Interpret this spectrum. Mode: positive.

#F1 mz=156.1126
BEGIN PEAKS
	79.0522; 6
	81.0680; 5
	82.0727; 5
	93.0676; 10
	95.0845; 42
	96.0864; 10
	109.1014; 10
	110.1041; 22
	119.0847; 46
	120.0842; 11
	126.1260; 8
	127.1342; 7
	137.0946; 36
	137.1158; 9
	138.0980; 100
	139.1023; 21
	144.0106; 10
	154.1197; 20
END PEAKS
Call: By mass alone: 95.0845 C7H11+. tR 1.8 min.

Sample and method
Source: Homo sapiens
MS platform: maXis
Study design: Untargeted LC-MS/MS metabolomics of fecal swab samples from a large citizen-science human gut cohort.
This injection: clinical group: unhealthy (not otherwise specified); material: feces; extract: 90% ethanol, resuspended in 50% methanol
Project: AmericanGut3K dataset
Accession: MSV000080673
